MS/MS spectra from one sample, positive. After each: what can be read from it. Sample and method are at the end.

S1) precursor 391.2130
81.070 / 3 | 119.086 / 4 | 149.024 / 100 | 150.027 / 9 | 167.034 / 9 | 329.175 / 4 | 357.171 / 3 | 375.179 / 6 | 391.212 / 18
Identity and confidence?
No annotation. Elutes at 8.2 min.

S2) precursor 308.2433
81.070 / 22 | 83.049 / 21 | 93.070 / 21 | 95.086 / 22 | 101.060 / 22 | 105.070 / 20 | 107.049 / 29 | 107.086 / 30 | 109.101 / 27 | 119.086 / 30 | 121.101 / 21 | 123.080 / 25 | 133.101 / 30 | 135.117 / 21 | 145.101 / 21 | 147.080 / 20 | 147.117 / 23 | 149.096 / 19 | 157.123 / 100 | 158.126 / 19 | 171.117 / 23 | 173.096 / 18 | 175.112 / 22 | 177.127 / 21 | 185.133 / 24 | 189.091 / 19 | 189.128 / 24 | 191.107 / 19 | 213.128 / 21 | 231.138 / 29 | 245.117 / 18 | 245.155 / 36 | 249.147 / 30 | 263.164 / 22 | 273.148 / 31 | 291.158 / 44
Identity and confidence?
Low-mass fragments fit 147.117 C11H15+, 133.101 C10H13+, 119.086 C9H11+, 109.101 C8H13+, 107.086 C8H11+. Elutes at 8.1 min.

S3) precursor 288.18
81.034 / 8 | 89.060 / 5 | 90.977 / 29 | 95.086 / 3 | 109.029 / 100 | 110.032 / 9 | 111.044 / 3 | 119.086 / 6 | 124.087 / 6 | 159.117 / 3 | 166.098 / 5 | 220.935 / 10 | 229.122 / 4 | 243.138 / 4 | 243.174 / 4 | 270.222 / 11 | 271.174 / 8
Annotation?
Low-mass fragments fit 119.086 C9H11+. Elutes at 8.1 min.

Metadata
Source given for the study: environmental samples
MS platform: Q Exactive
Preparation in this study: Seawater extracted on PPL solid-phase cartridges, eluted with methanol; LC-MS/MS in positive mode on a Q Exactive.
Material: seawater dissolved organic matter
Method: positive mode
Extract: PPL solid-phase extraction
Data set: Marine DOM Hawaii K-Bay Survey
